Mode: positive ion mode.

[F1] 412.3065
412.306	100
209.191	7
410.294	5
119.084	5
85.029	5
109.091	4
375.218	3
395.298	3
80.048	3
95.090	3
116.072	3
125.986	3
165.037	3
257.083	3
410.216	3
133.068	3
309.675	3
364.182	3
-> Tentative composition C23H42NO5+. This scan alone may not settle the call. Observed at 6.4 min.

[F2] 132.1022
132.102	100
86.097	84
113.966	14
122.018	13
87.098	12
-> [M+H]+ of C6H13NO2; a weak lead is Leucine, CC(C)CC(N)C(=O)O or something close to it. Class: Carboxylic acids and derivatives. Confidence 0.61. Observed at 6.5 min.
Annotated peaks: 132.102 = precursor; 86.097 = C5H12N+
Ranked candidates for C6H13NO2 [M+H]+: Leucine, CC(C)CC(N)C(=O)O: 61%; Isoleucine, CCC(C)C(N)C(=O)O: 7%; something else: 32%

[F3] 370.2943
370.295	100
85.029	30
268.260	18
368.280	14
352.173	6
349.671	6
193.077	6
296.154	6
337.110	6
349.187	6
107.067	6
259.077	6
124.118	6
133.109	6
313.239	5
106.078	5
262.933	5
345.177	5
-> Tentative composition C21H40NO4+. Observed at 6.5 min.

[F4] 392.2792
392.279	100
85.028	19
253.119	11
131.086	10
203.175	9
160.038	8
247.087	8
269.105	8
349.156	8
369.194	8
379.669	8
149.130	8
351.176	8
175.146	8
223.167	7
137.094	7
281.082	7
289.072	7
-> Tentative composition C23H38NO4+. This scan alone may not settle the call. Observed at 6.5 min.

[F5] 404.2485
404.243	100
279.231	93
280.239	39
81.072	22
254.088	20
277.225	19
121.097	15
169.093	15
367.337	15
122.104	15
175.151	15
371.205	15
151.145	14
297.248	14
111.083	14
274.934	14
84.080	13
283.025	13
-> Tentative composition C20H38NO5S+. This scan alone may not settle the call. Observed at 6.5 min.

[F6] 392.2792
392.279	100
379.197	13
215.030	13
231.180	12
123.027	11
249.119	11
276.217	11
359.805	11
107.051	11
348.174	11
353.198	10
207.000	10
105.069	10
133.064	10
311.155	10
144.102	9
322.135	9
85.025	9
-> Tentative composition C23H38NO4+. This scan alone may not settle the call. Observed at 6.5 min.

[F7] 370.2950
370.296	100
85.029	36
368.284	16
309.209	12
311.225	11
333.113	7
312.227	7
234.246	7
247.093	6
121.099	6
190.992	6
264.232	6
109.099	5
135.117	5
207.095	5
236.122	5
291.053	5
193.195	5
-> Tentative composition C21H40NO4+. Observed at 6.6 min.

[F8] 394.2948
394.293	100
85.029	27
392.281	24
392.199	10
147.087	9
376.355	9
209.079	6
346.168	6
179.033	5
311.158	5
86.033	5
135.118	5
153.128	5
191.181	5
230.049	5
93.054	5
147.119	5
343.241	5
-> The ion is C23H40NO4+. This scan alone may not settle the call. Observed at 6.6 min.

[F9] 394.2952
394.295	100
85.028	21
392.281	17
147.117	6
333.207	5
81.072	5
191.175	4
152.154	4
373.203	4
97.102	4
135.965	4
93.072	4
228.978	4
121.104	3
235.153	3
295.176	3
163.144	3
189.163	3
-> Tentative composition C23H40NO4+. Observed at 6.6 min.

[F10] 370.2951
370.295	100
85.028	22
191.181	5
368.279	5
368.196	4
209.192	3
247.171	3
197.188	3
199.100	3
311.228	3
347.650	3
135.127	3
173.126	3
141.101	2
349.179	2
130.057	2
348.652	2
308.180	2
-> Tentative composition C21H40NO4+. Observed at 6.6 min.

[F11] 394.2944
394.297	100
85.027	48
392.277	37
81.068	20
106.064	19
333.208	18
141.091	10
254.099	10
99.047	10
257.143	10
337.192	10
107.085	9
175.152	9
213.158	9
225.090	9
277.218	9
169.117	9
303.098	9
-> Tentative composition C23H40NO4+. Observed at 6.6 min.

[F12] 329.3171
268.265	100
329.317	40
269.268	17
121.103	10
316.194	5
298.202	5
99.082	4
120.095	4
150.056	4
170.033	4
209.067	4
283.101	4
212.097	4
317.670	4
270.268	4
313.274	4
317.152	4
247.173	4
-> Tentative composition C19H41N2O2+. Confidence 0.58. Observed at 6.6 min.
Annotated peaks: 329.317 = precursor; 268.265 = C17H34NO+; 99.082 = C6H11O+
Ranked candidates for C19H40N2O2 [M+H]+: N,N-dimethyl-3-(tetradecanoylamino)propan-1-amine oxide, CCCCCCCCCCCCCC(=O)NCCC[N+](C)(C)[O-]: 38%; something else: 62%

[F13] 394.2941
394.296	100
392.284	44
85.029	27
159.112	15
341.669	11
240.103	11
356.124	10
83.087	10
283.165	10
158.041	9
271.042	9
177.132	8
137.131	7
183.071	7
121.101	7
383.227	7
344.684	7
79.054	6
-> Tentative composition C23H40NO4+. This scan alone may not settle the call. Observed at 6.6 min.

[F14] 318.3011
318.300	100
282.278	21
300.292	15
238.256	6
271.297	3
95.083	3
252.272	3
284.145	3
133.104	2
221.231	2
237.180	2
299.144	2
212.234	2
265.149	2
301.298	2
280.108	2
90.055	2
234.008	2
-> Tentative composition C18H40NO3+. Confidence 0.87. Observed at 6.7 min.
Annotated peaks: 318.300 = precursor; 300.292 = C18H38NO2+; 282.278 = C18H36NO+; 90.055 = C3H8NO2+

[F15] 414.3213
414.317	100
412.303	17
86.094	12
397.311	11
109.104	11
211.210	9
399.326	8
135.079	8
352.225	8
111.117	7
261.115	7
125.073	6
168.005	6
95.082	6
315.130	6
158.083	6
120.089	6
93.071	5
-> Tentative composition C23H44NO5+. This scan alone may not settle the call. Observed at 6.7 min.

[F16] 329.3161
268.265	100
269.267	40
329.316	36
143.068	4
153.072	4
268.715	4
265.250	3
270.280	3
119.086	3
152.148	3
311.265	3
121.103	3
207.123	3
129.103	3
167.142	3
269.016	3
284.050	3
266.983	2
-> Tentative composition C19H41N2O2+. Another ion of the same compound would help confirm this. Confidence 0.83. Observed at 6.7 min.
Annotated peaks: 329.316 = precursor; 268.265 = C17H34NO+

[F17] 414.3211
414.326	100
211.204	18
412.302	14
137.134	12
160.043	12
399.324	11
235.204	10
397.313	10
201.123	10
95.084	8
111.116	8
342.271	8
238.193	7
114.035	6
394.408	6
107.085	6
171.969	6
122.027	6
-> Low-mass fragments fit 137.134 C10H17+, 111.116 C8H15+. No confident formula. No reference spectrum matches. Observed at 6.7 min.

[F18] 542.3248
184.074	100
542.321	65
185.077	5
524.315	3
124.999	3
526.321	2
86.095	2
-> Probably LPC 20:5, C28H48NO7P, as [M+H]+. Confidence 0.81. Observed at 6.7 min.

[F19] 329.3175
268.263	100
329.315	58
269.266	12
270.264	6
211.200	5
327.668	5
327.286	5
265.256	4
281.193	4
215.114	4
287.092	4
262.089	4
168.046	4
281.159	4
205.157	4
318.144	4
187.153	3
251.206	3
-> Tentative composition C19H41N2O2+. Confidence 0.53. Observed at 6.7 min.
Annotated peaks: 329.315 = precursor; 268.263 = C17H34NO+
Ranked candidates for C19H40N2O2 [M+H]+: N,N-dimethyl-3-(tetradecanoylamino)propan-1-amine oxide, CCCCCCCCCCCCCC(=O)NCCC[N+](C)(C)[O-]: 44%; something else: 56%

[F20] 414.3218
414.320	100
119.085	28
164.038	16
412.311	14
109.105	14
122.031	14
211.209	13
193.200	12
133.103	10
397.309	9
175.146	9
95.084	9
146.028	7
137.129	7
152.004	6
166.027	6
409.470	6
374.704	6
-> Tentative composition C23H44NO5+. This scan alone may not settle the call. Observed at 6.7 min.

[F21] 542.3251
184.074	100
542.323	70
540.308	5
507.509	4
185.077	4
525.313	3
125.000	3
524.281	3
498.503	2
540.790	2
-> Probably LPC 20:5, C28H48NO7P, as [M+H]+. Confidence 0.80. Observed at 6.7 min.

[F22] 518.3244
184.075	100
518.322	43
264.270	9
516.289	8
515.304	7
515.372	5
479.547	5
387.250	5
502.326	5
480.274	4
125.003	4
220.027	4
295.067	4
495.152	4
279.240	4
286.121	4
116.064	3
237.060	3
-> Tentative composition C26H49NO7P+. Class: Glycerophospholipids. Confidence 0.60. Observed at 6.7 min.
Annotated peaks: 518.322 = precursor; 264.270 = C18H34N+

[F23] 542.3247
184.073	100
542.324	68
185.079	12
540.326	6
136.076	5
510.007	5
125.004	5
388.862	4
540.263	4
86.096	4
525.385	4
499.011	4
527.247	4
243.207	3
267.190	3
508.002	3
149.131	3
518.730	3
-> A weak lead: LPC 20:5, C28H48NO7P, [M+H]+. Confidence 0.58. Observed at 6.7 min.
Annotated peaks: 542.324 = precursor; 184.073 = C5H15NO4P+; 136.076 = C8H10NO+

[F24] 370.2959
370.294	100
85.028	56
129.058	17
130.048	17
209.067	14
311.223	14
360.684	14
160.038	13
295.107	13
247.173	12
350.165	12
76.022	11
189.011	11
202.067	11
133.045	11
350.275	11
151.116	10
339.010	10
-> Tentative composition C21H40NO4+. Observed at 6.7 min.

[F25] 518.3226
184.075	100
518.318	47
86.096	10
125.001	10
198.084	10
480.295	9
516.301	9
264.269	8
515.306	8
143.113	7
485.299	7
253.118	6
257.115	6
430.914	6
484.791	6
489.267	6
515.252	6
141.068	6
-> Ion C26H49NO7P+, likely [M+H]+ of C26H48NO7P; structure open. Class: Glycerophospholipids. Confidence 0.82. Observed at 6.7 min.
Annotated peaks: 518.318 = precursor; 264.269 = C18H34N+; 253.118 = C10H22O5P+; 141.068 = C4H14O3P+; 125.001 = C2H6O4P+; 86.096 = C5H12N+

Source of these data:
Organism: Mus musculus
Instrument: maXis
Preparation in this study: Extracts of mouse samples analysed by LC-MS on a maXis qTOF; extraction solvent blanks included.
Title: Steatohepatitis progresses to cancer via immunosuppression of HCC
